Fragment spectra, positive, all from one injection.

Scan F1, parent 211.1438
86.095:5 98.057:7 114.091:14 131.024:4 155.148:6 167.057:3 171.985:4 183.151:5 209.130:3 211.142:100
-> [M+H]+ of C11H18N2O2; a weak lead is Cyclo(proline-leucine), CC(C)CC1NC(=O)C2CCCN2C1=O or something close to it. Retention time: 7.6 min.

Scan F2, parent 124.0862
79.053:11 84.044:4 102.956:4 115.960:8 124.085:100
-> Composition C6H10N3+; not identified further. A better scan would help confirm this. Retention time: 7.6 min.

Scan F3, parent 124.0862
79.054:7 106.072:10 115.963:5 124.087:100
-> Best ion formula, uncertain: C6H10N3+. Retention time: 7.7 min.

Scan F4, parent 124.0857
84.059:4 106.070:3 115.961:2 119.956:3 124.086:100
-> Best ion formula, uncertain: C6H10N3+. A better scan would help confirm this. Retention time: 7.7 min.

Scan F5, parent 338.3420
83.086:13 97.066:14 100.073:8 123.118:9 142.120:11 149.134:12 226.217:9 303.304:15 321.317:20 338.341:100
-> Best ion formula, uncertain: C22H44NO+. Retention time: 7.7 min.

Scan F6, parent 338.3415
95.085:11[C7H11+] 97.062:8 114.090:9[C6H12NO+] 128.105:16[C7H14NO+] 156.137:8[C9H18NO+] 170.152:8[C10H20NO+] 226.217:9[C14H28NO+] 303.301:21[C22H39+ (loss of H2O + NH3)] 321.313:27[C22H41O+ (loss of NH3)] 338.341:100[C22H44NO+ (precursor)]
-> Tentatively the lipid FA 22:1 amide (C22H43NO, [M+H]+). Retention time: 7.8 min.

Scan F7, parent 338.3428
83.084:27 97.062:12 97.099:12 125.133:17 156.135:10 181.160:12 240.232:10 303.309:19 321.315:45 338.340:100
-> Probably FA 22:1 amide, C22H43NO, as [M+H]+. Retention time: 7.8 min.

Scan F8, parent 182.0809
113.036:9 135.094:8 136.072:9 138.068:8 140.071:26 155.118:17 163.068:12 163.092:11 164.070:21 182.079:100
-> Best ion formula, uncertain: C9H12NO3+. Retention time: 7.9 min.

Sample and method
Organism or sample type: Escherichia coli
Acquired on: maXis 4G
Material: culture supernatant
Extract: solid-phase extraction, methanol eluate
Medium: tryptic soy broth
Study: AMG Bloom Attack
